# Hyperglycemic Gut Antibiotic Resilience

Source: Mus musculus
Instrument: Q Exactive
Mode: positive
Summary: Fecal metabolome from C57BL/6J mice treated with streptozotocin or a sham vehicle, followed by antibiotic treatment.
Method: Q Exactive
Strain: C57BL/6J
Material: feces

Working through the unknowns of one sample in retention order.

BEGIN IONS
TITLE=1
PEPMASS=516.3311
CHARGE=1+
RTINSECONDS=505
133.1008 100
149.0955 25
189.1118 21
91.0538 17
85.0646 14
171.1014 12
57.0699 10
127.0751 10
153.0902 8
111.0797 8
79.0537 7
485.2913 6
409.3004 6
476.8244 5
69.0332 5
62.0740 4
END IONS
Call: Assigned ions: 189.1118 C9H17O4+, 149.0955 C10H13O+, 133.1008 C10H13+, 91.0538 C7H7+. C30H46NO6+; most likely C30H42O6 as [M+NH4]+. No structure assigned.

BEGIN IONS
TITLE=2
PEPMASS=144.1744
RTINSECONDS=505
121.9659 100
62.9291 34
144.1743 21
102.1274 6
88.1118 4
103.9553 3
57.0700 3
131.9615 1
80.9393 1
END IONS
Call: Tentative composition C9H22N+. Much of the strong signal is not assigned to this ion.

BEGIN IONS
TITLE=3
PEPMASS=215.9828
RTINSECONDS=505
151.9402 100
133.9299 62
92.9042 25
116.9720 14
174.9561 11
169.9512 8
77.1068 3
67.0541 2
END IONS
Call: Likely inorganic or metal-containing ion.

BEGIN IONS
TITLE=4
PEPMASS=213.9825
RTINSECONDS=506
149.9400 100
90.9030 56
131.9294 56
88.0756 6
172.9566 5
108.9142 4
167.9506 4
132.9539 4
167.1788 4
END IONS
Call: Likely inorganic or metal-containing ion.

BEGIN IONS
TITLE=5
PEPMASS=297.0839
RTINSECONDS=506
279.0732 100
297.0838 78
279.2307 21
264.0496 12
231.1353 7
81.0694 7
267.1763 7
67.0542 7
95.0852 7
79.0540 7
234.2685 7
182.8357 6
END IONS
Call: Losses from the precursor: H2O to 279.0732. Peaks explained: 279.0732 C14H10F3N2O+, 81.0694 C6H9+. Tentatively Flunixin, Cc1c(Nc2ncccc2C(=O)O)cccc1C(F)(F)F (C14H11F3N2O2, [M+H]+). Class: Benzene and substituted derivatives.
Possible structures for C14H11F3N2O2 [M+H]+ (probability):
- Flunixin, Cc1c(Nc2ncccc2C(=O)O)cccc1C(F)(F)F: 58%
- Cc1ccc(C(F)(F)F)cc1Nc1ncccc1C(=O)O: 4%
- not listed: 38%

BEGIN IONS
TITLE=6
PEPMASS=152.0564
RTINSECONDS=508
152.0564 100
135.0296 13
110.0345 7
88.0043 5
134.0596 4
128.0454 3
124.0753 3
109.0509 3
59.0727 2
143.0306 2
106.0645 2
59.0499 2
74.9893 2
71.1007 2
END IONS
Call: Losses from the precursor: NH3 to 135.0296, HNCO to 109.0509. Peaks explained: 135.0296 C5H3N4O+, 110.0345 C4H4N3O+, 109.0509 C4H5N4+. The ion is C5H6N5O+.

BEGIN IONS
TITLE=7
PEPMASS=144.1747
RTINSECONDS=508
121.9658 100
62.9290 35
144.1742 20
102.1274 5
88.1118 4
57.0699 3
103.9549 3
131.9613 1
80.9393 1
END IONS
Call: Tentative composition C9H22N+. Much of the strong signal is not assigned to this ion.

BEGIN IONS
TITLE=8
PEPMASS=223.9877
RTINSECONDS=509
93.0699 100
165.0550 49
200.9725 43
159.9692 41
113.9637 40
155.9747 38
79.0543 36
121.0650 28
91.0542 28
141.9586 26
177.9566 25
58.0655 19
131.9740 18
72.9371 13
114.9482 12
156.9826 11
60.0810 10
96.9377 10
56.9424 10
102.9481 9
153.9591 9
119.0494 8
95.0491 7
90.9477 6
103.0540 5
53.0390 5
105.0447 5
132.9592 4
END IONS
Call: Likely inorganic or metal-containing ion.

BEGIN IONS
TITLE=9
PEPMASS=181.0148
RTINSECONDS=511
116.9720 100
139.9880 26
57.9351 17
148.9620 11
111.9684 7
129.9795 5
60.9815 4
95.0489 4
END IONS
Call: Likely inorganic or metal-containing ion.

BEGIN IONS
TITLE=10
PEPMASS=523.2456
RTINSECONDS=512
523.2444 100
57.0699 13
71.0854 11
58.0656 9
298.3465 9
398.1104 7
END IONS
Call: A weak lead: LPG 16:0, C22H45O9P, [M+K]+. This ion alone may not settle the call.

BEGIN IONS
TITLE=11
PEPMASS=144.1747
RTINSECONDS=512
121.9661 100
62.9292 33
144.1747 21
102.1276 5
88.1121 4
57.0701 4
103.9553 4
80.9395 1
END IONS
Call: Assigned ions: 102.1276 C6H16N+, 88.1121 C5H14N+. Tentative composition C9H22N+. Much of the strong signal is not assigned to this ion.

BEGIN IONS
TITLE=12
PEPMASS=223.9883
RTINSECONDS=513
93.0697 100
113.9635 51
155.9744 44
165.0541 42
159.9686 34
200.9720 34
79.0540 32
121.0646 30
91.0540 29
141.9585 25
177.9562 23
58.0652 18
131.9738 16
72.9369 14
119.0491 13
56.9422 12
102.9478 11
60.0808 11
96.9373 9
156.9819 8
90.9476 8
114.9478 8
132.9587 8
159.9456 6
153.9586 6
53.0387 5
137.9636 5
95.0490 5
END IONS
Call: Likely inorganic or metal-containing ion.

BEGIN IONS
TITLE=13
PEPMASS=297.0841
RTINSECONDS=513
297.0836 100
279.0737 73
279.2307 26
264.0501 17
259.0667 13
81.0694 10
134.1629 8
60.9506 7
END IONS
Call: Losses from the precursor: H2O to 279.0737. Fragment formulas: 279.0737 C14H10F3N2O+, 81.0694 C6H9+. Tentatively Flunixin, Cc1c(Nc2ncccc2C(=O)O)cccc1C(F)(F)F (C14H11F3N2O2, [M+H]+). Class: Benzene and substituted derivatives.
Possible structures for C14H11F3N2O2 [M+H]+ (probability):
- Flunixin, Cc1c(Nc2ncccc2C(=O)O)cccc1C(F)(F)F: 58%
- Cc1ccc(C(F)(F)F)cc1Nc1ncccc1C(=O)O: 4%
- not listed: 38%

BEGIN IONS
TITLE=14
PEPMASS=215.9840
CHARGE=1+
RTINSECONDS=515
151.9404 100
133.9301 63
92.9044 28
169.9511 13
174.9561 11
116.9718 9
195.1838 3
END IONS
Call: Likely inorganic or metal-containing ion.

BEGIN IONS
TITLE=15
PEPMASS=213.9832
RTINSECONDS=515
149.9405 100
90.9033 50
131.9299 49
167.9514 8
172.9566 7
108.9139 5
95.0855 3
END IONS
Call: Likely inorganic or metal-containing ion.

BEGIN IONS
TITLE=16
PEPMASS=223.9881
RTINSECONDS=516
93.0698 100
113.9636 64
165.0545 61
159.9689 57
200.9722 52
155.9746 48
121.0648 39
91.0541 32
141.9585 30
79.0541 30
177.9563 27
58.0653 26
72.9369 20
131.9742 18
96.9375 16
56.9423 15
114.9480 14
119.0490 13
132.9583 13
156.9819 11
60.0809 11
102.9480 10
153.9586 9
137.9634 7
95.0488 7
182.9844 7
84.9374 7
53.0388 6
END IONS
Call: Likely inorganic or metal-containing ion.

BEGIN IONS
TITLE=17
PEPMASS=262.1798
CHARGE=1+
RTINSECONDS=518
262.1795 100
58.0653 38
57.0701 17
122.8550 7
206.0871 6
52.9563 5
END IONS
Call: Tentative composition C16H24NO2+. This scan alone may not settle the call.

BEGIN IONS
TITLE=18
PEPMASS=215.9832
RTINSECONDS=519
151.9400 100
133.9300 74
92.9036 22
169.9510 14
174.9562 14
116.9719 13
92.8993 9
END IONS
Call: Likely inorganic or metal-containing ion.

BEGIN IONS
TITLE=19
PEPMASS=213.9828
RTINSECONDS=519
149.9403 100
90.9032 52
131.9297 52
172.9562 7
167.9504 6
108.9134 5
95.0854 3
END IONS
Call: Likely inorganic or metal-containing ion.
